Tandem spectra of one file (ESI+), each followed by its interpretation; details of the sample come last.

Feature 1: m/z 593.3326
343.1656 [100] [C19H23N2O4+]
344.1718 [95] [C19H24N2O4+•]
593.3336 [86] [C33H45N4O6+ (precursor)]
345.1793 [31] [C19H25N2O4+]
591.3175 [29]
470.2652 [20]
468.2504 [15]
469.2554 [13]
285.1599 [13] [C17H21N2O2+]
211.1223 [6] [C14H15N2+]
346.1792 [5]
133.0855 [5]
286.1623 [4]
164.0716 [4]
471.2666 [4]
225.1365 [4]
212.1289 [4]
180.1007 [4]
467.2391 [3]
283.1465 [3]
270.1342 [3]
What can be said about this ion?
C33H45N4O6+; most likely C33H44N4O6 as [M+H]+. No structure assigned. It comes off at 3.7 min.
Candidates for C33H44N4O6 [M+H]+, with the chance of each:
CCC1=C(C)C(=O)NC1CC1=NC(=Cc2[nH]c(CC3NC(=O)C(CC)C3C)c(C)c2CCC(=O)O)C(CCC(=O)O)=C1C (in silico) (0.12)
CCC=C(C)C(Cc1[nH]c(C=C2N=C(CC3NC(=O)C(C)=C3CC)C(C)=C2CCC(=O)O)c(CCC(=O)O)c1C)NC=O (0.04)
not listed (0.84)

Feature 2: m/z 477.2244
226.1071 [100] [C11H16NO4+]
235.0973 [73] [C14H11N4+]
198.1123 [70] [C10H16NO3+]
207.0910 [40] [C14H11N2+]
252.1241 [38] [C14H14N5+]
84.0804 [35] [C5H10N+]
227.1109 [11]
236.1005 [10]
180.0805 [9] [C13H10N+]
363.1923 [8] [C20H23N6O+]
477.2243 [7] [C25H29N6O4+ (precursor)]
190.0658 [7]
199.1152 [7]
253.1263 [6]
208.0957 [6]
206.0836 [4]
178.0768 [4]
346.1665 [3]
228.1190 [3]
What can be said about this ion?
C25H29N6O4+; most likely C25H28N6O4 as [M+H]+. No structure assigned. It comes off at 3.6 min.
Candidates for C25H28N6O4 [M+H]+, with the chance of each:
O=C(O)CCCC(=O)NC1(C(=O)NCc2ccc(-c3ccccc3-c3nn[nH]n3)cc2)CCCC1 (in silico) (0.13)
not listed (0.87)

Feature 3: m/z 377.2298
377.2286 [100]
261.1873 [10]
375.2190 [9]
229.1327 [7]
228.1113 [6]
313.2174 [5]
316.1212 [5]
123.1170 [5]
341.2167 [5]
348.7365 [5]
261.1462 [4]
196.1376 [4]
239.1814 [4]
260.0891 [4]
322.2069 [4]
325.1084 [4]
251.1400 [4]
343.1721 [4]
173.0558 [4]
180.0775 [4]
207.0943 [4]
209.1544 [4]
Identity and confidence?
Ion formula probably C20H34NaO5+. This scan alone may not settle the call. It comes off at 4.0 min.

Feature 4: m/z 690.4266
690.4258 [100] [C31H64NO15+ (precursor)]
215.1273 [92] [C11H19O4+]
259.1503 [22]
89.0569 [12]
216.1315 [12]
673.4000 [10] [C31H61O15+ loss of NH3]
391.2305 [10]
133.0838 [9]
347.2024 [9]
303.1805 [6] [C15H27O6+]
655.3796 [6]
687.2971 [6]
392.2385 [6]
626.0224 [6]
433.6990 [5]
187.0918 [5]
674.3944 [5] [C30H60NO15+ loss of CH4]
233.1275 [5]
671.3491 [5]
567.3215 [5]
688.3383 [5]
325.1848 [4] [C14H29O8+]
What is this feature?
Ion formula probably C31H64NO15+. Another ion of the same compound would help confirm this. It comes off at 3.9 min.

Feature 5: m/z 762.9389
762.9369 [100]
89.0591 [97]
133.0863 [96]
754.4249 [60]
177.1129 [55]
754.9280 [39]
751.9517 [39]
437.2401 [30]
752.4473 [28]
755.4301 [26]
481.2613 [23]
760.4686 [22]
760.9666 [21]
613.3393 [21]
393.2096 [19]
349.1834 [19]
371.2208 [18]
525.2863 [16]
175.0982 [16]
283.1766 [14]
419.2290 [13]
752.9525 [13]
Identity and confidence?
Low-mass fragments fit 133.0863 C6H13O3+, 89.0591 C4H9O2+. Possible markers: 133.0863 (polyethylene glycol unit), 89.0591 (polyethylene glycol unit). It comes off at 3.6 min.

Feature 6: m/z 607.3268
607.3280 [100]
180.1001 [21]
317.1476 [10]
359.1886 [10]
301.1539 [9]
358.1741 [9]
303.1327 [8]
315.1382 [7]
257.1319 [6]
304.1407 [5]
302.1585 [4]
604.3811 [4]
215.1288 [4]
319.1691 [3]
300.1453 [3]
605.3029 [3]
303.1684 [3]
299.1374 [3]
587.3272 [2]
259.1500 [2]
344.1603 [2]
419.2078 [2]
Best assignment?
Ion formula probably C27H52NaO13+. Another ion of the same compound would help confirm this. It comes off at 3.9 min.

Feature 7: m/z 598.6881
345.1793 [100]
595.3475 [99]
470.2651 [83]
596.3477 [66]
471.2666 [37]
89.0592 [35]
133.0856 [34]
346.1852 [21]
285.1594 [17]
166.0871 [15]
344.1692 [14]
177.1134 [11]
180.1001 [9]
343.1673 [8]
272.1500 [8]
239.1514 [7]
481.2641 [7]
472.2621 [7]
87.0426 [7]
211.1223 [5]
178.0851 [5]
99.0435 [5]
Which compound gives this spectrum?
Low-mass fragments fit 133.0856 C6H13O3+, 89.0592 C4H9O2+. Possible markers: 133.0856 (polyethylene glycol unit), 89.0592 (polyethylene glycol unit). It comes off at 3.7 min.

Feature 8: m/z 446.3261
428.3163 [100] [C27H42NO3+ loss of H2O]
207.0918 [41]
429.3196 [34]
446.3277 [27] [C27H44NO4+ (precursor)]
271.2065 [9]
208.0951 [9]
179.0849 [7] [C14H11+]
206.0819 [6]
180.0813 [6] [C13H10N+]
430.3275 [5]
161.1328 [5] [C12H17+]
192.0802 [5] [C14H10N+]
178.0762 [5]
128.0702 [5] [C6H10NO2+]
211.1442 [4]
223.0871 [4]
195.1488 [4]
205.0761 [3]
What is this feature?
Composition C27H44NO4+; not identified further. This scan alone may not settle the call. It comes off at 4.0 min.

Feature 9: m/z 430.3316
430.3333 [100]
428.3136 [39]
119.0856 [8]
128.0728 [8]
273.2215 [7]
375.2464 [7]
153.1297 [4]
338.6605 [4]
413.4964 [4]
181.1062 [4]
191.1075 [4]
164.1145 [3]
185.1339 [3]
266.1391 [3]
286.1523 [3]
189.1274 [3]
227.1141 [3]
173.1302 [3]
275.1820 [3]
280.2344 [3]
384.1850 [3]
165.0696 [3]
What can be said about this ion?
Low-mass fragments fit 119.0856 C9H11+. Ranked ion formulas (unconfirmed): C27H44NO3+ (score 0.28, explains 30%). It comes off at 3.9 min.

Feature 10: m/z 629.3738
215.1274 [100] [C11H19O4+]
611.3642 [22] [C29H55O13+ loss of H2O]
629.3699 [19] [C29H57O14+ (precursor)]
133.0839 [15]
302.1568 [14]
216.1291 [13]
89.0601 [12] [C4H9O2+]
259.1516 [11]
168.1017 [9]
291.1766 [9]
207.0900 [8]
303.1692 [8]
612.3657 [7]
301.1526 [7]
177.1210 [7]
149.0800 [6] [C6H13O4+]
626.3525 [6]
321.1816 [5]
379.1936 [5] [C17H31O9+]
360.1353 [5]
608.3226 [5]
609.3113 [5]
Best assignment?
C29H57O14+; most likely C29H56O14 as [M+H]+. No structure assigned. This scan alone may not settle the call. It comes off at 3.9 min.
Candidates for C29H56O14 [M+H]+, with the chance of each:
C#CCOCCOCCOCCOCCOCCOCCOCCOCCOCCOCCOCCOCCOCCO (0.31)
not listed (0.69)

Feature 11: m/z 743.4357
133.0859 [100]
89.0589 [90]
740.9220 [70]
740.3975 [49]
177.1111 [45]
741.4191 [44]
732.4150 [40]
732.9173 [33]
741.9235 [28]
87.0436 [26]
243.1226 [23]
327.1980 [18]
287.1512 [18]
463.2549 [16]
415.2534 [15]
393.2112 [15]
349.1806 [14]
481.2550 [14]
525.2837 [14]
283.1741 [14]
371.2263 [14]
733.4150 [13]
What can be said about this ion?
Low-mass fragments fit 133.0859 C6H13O3+, 89.0589 C4H9O2+, 87.0436 C4H7O2+. Possible markers: 133.0859 (polyethylene glycol unit), 89.0589 (polyethylene glycol unit). It comes off at 3.6 min.

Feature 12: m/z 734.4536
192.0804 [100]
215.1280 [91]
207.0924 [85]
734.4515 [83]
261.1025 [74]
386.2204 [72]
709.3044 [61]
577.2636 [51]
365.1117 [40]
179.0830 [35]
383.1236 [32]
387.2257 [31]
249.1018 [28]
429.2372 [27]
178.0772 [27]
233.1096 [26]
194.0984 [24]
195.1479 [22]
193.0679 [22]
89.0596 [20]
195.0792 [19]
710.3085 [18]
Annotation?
Composition C33H68NO16+; not identified further. This scan alone may not settle the call. It comes off at 4.0 min.

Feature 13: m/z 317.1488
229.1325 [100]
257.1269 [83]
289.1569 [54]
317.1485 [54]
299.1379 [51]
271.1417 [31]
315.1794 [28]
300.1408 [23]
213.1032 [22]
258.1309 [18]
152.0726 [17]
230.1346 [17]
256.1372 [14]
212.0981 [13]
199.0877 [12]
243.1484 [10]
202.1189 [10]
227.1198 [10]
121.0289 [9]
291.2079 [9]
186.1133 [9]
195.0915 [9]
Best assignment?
C17H21N2O4+; most likely C17H20N2O4 as [M+H]+. No structure assigned. It comes off at 4.0 min.

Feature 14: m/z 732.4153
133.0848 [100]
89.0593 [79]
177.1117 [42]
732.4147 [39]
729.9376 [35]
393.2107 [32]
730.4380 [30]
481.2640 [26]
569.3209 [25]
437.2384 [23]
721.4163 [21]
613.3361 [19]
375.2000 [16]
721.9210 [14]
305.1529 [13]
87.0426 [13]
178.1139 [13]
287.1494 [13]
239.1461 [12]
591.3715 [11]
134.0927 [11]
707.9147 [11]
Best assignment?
Low-mass fragments fit 89.0593 C4H9O2+. Possible markers: 89.0593 (polyethylene glycol unit). It comes off at 3.6 min.

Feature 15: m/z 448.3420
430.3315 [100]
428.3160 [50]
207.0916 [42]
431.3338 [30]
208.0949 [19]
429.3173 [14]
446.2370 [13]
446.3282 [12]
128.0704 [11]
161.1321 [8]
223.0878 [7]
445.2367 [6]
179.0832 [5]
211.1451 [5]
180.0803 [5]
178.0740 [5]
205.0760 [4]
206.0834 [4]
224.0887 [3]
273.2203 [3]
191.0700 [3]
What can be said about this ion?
Composition C27H46NO4+; not identified further. This scan alone may not settle the call. It comes off at 3.9 min.

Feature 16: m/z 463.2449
212.1277 [100] [C11H18NO3+]
207.0915 [67] [C14H11N2+]
84.0803 [64] [C5H10N+]
363.1921 [62] [C20H23N6O+]
184.1329 [55] [C10H18NO2+]
235.0978 [29] [C14H11N4+]
208.0944 [12]
364.1961 [12]
213.1311 [11]
445.2348 [11] [C25H29N6O2+ loss of H2O]
252.1236 [8] [C14H14N5+]
190.0647 [8] [C14H8N+]
180.0814 [7]
185.1365 [6]
236.0996 [5]
463.2455 [4] [C25H31N6O3+ (precursor)]
206.0847 [4]
446.2353 [3]
224.1175 [3]
192.0721 [3]
Identity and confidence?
C25H31N6O3+; most likely C25H30N6O3 as [M+H]+. No structure assigned. It comes off at 3.6 min.

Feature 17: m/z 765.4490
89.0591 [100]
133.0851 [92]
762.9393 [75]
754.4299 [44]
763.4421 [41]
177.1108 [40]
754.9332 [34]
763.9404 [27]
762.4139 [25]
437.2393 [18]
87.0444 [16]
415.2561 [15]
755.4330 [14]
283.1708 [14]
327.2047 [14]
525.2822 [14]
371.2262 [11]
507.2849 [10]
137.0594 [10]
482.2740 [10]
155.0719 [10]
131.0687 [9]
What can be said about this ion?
Low-mass fragments fit 89.0591 C4H9O2+, 87.0444 C4H7O2+. Possible markers: 89.0591 (polyethylene glycol unit). It comes off at 3.6 min.

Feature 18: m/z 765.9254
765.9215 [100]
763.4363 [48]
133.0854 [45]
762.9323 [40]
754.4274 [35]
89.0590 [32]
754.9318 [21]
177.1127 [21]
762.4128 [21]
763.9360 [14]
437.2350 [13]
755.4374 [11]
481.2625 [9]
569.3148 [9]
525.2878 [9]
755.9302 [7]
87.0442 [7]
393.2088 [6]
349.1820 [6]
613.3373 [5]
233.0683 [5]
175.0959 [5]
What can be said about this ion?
Low-mass fragments fit 89.0590 C4H9O2+, 87.0442 C4H7O2+. Possible markers: 89.0590 (polyethylene glycol unit). It comes off at 3.6 min.

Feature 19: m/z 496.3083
398.3419 [100] [C27H44NO+ loss of H2O4S]
399.3459 [31]
496.3088 [21] [C27H46NO5S+ (precursor)]
133.0857 [5]
89.0599 [5]
400.3484 [4]
What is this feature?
Ion formula probably C27H46NO5S+. Likely class: Steroids and steroid derivatives. It comes off at 3.6 min.

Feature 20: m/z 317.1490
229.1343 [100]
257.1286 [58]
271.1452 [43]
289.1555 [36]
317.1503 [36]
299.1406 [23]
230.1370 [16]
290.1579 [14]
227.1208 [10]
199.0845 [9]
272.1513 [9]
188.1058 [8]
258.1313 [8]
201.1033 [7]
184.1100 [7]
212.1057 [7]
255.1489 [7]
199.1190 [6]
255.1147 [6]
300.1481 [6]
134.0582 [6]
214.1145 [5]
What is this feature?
Composition C17H21N2O4+; not identified further. This scan alone may not settle the call. It comes off at 3.5 min.

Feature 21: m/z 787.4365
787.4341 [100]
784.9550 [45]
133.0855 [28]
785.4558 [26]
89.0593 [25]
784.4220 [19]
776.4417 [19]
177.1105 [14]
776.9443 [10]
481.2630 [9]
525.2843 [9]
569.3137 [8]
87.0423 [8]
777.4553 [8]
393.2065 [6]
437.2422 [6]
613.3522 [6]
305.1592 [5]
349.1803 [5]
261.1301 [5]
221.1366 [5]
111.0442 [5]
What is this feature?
Low-mass fragments fit 133.0855 C6H13O3+, 111.0442 C6H7O2+, 89.0593 C4H9O2+. Possible markers: 133.0855 (polyethylene glycol unit), 89.0593 (polyethylene glycol unit). It comes off at 3.6 min.

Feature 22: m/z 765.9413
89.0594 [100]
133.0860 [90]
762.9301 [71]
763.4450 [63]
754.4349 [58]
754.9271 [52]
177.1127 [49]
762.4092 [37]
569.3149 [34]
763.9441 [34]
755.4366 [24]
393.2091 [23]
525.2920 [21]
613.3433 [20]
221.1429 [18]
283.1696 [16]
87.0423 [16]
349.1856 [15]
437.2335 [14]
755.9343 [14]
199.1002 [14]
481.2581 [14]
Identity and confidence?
Low-mass fragments fit 133.0860 C6H13O3+, 89.0594 C4H9O2+. Possible markers: 133.0860 (polyethylene glycol unit), 89.0594 (polyethylene glycol unit). It comes off at 3.6 min.

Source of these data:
Species: Homo sapiens
MS platform: maXis
Study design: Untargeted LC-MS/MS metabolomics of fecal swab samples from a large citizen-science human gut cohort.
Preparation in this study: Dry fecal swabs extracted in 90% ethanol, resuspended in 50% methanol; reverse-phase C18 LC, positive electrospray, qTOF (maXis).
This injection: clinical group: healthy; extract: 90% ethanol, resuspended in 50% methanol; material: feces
Dataset: AmericanGut3K dataset
Tags: Fecal
MassIVE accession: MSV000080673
